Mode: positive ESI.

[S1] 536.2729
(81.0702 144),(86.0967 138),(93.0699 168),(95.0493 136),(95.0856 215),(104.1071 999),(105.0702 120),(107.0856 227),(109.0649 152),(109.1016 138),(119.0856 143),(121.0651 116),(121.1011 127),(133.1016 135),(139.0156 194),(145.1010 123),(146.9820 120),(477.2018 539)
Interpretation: By mass alone: 145.1010 C11H13+, 133.1016 C10H13+, 121.1011 C9H13+, 121.0651 C8H9O+, 119.0856 C9H11+, 109.1016 C8H13+, 109.0649 C7H9O+, 107.0856 C8H11+, 105.0702 C8H9+, 104.1071 C5H14NO+, 95.0856 C7H11+, 95.0493 C6H7O+, 93.0699 C7H9+, 86.0967 C5H12N+, 81.0702 C6H9+. Commonly read as 104.1071 (choline), though other structures fit. RT = 552 s

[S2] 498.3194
(86.0966 171) C5H12N+,(89.0598 74) C4H9O2+,(97.1013 28),(104.1070 940) C5H14NO+,(124.9999 74) C2H6O4P+,(133.0860 49) C6H13O3+,(184.0734 999) C5H15NO4P+,(283.1754 58),(448.2825 82) C22H43NO6P+,(480.3088 23),(498.3193 268) C23H49NO8P+ precursor
Interpretation: A weak lead: LPC 15:0;O, C23H48NO8P, [M+H]+. Confidence 0.88. RT = 554 s

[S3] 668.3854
(81.0701 272) C6H9+,(85.0286 198) C4H5O2+,(91.0390 160) C3H7O3+,(95.0856 346) C7H11+,(109.1013 187) C8H13+,(121.1012 180) C9H13+,(123.1168 149) C9H15+,(133.1012 148) C10H13+,(135.1169 185) C10H15+,(137.1325 156) C10H17+,(145.0496 149) C6H9O4+,(147.1169 112) C11H15+,(151.1483 120) C11H19+,(161.1326 142) C12H17+,(163.0603 126) C6H11O5+,(217.1953 927) C16H25+,(235.2058 999) C16H27O+,(309.2426 396) C19H33O3+
Interpretation: Best ion formula, uncertain: C31H58NO14+. RT = 555 s

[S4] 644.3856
(81.0703 90) C6H9+,(85.0287 97) C4H5O2+,(91.0390 50) C3H7O3+,(95.0857 159) C7H11+,(97.0284 42) C5H5O2+,(97.1012 70) C7H13+,(104.1072 46),(109.1014 104) C8H13+,(111.1169 44) C8H15+,(123.1170 57) C9H15+,(127.0390 45) C6H7O3+,(145.0497 50) C6H9O4+,(184.0735 57),(211.2063 182) C14H27O+,(285.2427 999) C17H33O3+,(303.2531 184) C17H35O4+,(544.3664 70),(562.3738 214)
Interpretation: Best ion formula, uncertain: C29H58NO14+. RT = 557 s

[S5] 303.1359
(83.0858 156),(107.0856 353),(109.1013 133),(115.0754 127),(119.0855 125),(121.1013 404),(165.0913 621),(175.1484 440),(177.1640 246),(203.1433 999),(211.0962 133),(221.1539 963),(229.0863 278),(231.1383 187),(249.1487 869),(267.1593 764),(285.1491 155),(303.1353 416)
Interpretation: Precursor loses HCl to 267.1593. By mass alone: 165.0913 C10H13O2+, 121.1013 C9H13+, 119.0855 C9H11+, 115.0754 C6H11O2+, 109.1013 C8H13+, 107.0856 C8H11+, 83.0858 C6H11+. RT = 558 s

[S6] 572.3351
(86.0966 225) C5H12N+,(89.0599 259),(97.1013 70) C7H13+,(104.1071 802) C5H14NO+,(107.0856 93) C8H11+,(117.0548 522) C5H9O3+,(125.0000 79) C2H6O4P+,(125.0964 97) C8H13O+,(133.0860 179),(135.1170 211) C10H15+,(153.1276 346) C10H17O+,(157.1226 97) C9H17O2+,(161.0809 58) C7H13O4+,(169.1224 328) C10H17O2+,(184.0736 999) C5H15NO4P+,(185.1538 384) C11H21O2+,(197.1535 145) C12H21O2+,(540.3098 163) C28H47NO7P+
Interpretation: Best ion formula, uncertain: C29H51NO8P+. RT = 558 s

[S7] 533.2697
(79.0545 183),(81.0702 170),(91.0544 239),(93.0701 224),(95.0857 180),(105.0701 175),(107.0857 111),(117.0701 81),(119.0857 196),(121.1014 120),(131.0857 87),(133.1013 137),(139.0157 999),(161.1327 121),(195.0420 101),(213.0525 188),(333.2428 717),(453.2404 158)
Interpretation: By mass alone: 161.1327 C12H17+, 133.1013 C10H13+, 131.0857 C10H11+, 121.1014 C9H13+, 119.0857 C9H11+, 117.0701 C9H9+, 107.0857 C8H11+, 105.0701 C8H9+, 95.0857 C7H11+, 93.0701 C7H9+, 91.0544 C7H7+, 81.0702 C6H9+, 79.0545 C6H7+. Commonly read as 91.0544 (benzyl or tropylium), though other structures fit. RT = 560 s

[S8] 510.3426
(86.0966 38),(104.1071 999) C5H14NO+,(132.1020 200) C6H14NO2+,(510.3430 730) C28H48NO7+ precursor
Interpretation: Likely LDGCC 18:4, CCC=CCC=CCC=CCC=CCCCCC(=O)OCC(O)COC(OCC[N+](C)(C)C)C(=O)[O-] or a close isomer (C28H47NO7, [M+H]+). Confidence 0.78. RT = 562 s.
Structure candidates for C28H47NO7 [M+H]+, most likely first: 0.78 LDGCC 18:4, CCC=CCC=CCC=CCC=CCCCCC(=O)OCC(O)COC(OCC[N+](C)(C)C)C(=O)[O-]; 0.22 not listed

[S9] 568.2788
(79.0545 169) C6H7+,(81.0701 236) C6H9+,(93.0700 258) C7H9+,(95.0857 176) C7H11+,(107.0856 205) C8H11+,(121.1013 283) C9H13+,(131.0857 164) C10H11+,(133.1014 187) C10H13+,(135.1169 513) C10H15+,(145.1014 184) C11H13+,(147.1170 182) C11H15+,(149.1327 414) C11H17+,(159.1170 205) C12H15+,(173.1327 195) C13H17+,(205.1952 145) C15H25+,(215.1798 999) C16H23+,(233.1904 993) C16H25O+,(325.2379 184) C19H33O4+
Interpretation: A weak lead: SQMG 16:3, C25H42O11S, [M+NH4]+. Confidence 0.73. RT = 564 s

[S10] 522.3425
(79.0545 42) C6H7+,(81.0701 24) C6H9+,(91.0543 50) C7H7+,(93.0700 34) C7H9+,(95.0492 12) C6H7O+,(95.0856 21) C7H11+,(103.0391 15) C4H7O3+,(104.1071 143) C5H14NO+,(105.0700 36) C8H9+,(107.0856 17) C8H11+,(117.0699 17) C9H9+,(119.0856 31) C9H11+,(131.0857 17) C10H11+,(132.1020 26) C6H14NO2+,(133.1013 16) C10H13+,(192.1232 100) C8H18NO4+,(248.1496 24) C11H22NO5+,(522.3430 999) C29H48NO7+ precursor
Interpretation: Best ion formula, uncertain: C29H48NO7+. Confidence 0.75. RT = 564 s

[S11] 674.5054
(81.0701 32),(86.0966 65),(87.0440 45) C4H7O2+,(89.0598 264) C4H9O2+,(97.0649 36),(99.0807 49) C6H11O+,(101.0962 35),(104.1071 161),(115.0754 139) C6H11O2+,(117.0911 999) C6H13O2+,(119.0857 37),(133.0862 196) C6H13O3+,(175.1331 403) C9H19O3+,(184.0734 176) C9H12O4+•,(233.1748 146) C12H25O4+,(291.2167 31),(459.2796 43) C20H43O11+,(592.3869 34)
Interpretation: Likely PPG (11), CC(O)COC(C)COC(C)COC(C)COC(C)COC(C)COC(C)COC(C)COC(C)COC(C)COC(C)CO or a close isomer (C33H68O12, [M+NH4]+). Confidence 0.81. RT = 565 s.
Structure candidates for C33H68O12 [M+NH4]+, most likely first: 0.42 PPG (11), CC(O)COC(C)COC(C)COC(C)COC(C)COC(C)COC(C)COC(C)COC(C)COC(C)COC(C)CO; 0.58 not listed

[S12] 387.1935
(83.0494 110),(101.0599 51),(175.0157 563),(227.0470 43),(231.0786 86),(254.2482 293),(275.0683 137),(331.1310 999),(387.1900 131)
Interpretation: Likely formula C21H26N2O5 ([M+H]+, ion C21H27N2O5+). RT = 566 s

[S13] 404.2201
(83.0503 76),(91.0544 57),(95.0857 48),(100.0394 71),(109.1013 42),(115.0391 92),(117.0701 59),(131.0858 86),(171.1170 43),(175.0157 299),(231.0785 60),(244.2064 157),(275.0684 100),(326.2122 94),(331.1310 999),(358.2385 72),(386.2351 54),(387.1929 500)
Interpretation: Reads as metal adduct ion. Confidence 0.57. RT = 567 s

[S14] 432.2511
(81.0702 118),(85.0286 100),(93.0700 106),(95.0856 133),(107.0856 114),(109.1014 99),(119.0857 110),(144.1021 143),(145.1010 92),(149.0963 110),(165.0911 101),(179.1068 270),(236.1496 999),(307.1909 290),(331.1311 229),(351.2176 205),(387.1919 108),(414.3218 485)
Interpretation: By mass alone: 149.0963 C10H13O+, 145.1010 C11H13+, 144.1021 C7H14NO2+, 119.0857 C9H11+, 109.1014 C8H13+, 107.0856 C8H11+, 95.0856 C7H11+, 93.0700 C7H9+, 85.0286 C4H5O2+, 81.0702 C6H9+. RT = 567 s

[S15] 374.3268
(81.0701 39),(95.0856 44) C7H11+,(107.0856 40),(119.0857 74) C9H11+,(133.1013 65) C10H13+,(149.0963 97) C10H13O+,(161.0964 81) C11H13O+,(167.0341 118),(177.0913 48),(183.0654 72),(207.1017 52),(223.0967 125),(239.1279 202),(251.0917 424),(255.2321 999) C16H31O2+,(269.1019 65),(283.1175 80),(374.3264 261) C21H44NO4+ precursor
Interpretation: Best ion formula, uncertain: C21H44NO4+. Confidence 0.56. RT = 573 s.
Structure candidates for C21H44NO4 [M]+, most likely first: 0.27 bis(2-hydroxyethyl)-methyl-(2-tetradecanoyloxyethyl)azanium, CCCCCCCCCCCCCC(=O)OCC[N+](C)(CCO)CCO; 0.73 not listed

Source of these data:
Source given for the study: Ocean Environmental Samples
MS platform: Q Exactive
Study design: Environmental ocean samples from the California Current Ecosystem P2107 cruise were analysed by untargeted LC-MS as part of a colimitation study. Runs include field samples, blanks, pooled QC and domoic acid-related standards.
Method: Q Exactive
Data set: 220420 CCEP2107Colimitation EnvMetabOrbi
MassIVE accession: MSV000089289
